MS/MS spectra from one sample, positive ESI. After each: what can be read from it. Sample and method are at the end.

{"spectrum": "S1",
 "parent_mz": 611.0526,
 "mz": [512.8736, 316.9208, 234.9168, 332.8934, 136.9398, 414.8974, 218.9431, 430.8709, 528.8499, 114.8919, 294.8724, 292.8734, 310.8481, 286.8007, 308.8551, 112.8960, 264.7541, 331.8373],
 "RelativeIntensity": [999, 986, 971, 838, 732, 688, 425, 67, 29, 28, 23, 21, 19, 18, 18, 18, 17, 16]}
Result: Likely inorganic or metal-containing ion. Observed at 0.4 min.

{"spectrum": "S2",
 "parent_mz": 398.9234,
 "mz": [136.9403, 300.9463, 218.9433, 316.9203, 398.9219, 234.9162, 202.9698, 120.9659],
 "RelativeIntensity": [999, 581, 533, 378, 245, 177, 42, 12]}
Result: Likely inorganic or metal-containing ion. Observed at 0.4 min.

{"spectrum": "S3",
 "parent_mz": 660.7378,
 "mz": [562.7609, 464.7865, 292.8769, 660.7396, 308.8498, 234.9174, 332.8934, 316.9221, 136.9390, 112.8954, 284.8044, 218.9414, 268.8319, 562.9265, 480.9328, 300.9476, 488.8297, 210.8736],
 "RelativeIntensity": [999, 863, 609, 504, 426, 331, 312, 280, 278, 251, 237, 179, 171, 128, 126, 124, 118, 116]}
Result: Likely inorganic or metal-containing ion. Observed at 0.4 min.

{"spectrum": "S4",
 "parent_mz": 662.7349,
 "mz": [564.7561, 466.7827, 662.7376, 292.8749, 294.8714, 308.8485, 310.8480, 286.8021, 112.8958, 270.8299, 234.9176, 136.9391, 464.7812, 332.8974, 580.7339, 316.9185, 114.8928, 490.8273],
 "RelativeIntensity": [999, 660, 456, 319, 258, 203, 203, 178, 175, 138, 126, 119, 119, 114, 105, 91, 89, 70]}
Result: Likely inorganic or metal-containing ion. Observed at 0.4 min.

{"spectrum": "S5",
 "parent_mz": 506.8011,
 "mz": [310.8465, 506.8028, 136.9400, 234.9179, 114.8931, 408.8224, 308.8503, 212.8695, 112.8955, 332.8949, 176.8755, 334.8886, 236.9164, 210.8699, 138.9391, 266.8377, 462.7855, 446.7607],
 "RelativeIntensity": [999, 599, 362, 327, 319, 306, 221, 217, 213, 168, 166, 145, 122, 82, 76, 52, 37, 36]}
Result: Likely inorganic or metal-containing ion. Observed at 0.5 min.

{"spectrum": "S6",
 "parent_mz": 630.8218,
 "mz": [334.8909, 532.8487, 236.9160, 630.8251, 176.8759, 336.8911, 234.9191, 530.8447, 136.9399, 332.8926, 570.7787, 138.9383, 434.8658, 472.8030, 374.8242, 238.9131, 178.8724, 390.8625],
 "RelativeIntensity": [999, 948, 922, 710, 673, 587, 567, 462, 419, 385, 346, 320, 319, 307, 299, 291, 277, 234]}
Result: Likely inorganic or metal-containing ion. Observed at 0.5 min.

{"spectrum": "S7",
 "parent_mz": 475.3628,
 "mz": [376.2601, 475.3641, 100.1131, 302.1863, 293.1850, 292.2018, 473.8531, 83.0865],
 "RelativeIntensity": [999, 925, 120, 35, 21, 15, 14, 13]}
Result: Tentative formulas, best first: C27H47N4O3+ (score 0.14, explains 94%). Fragments with one fitting formula: 100.1131 C6H14N+. Observed at 0.6 min.

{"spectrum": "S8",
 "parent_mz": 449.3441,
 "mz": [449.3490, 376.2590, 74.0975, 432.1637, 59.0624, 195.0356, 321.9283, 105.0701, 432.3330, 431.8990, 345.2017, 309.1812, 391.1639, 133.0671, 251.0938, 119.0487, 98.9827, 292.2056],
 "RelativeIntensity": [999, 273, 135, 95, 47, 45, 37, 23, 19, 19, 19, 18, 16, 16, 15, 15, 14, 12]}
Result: Fragments with one fitting formula: 105.0701 C8H9+, 74.0975 C4H12N+. Observed at 0.8 min.

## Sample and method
Organism or sample type: Homo sapiens
Sample metadata: strain: Huh-7; method: positive mode QTOF; material: cultured liver cells
Project: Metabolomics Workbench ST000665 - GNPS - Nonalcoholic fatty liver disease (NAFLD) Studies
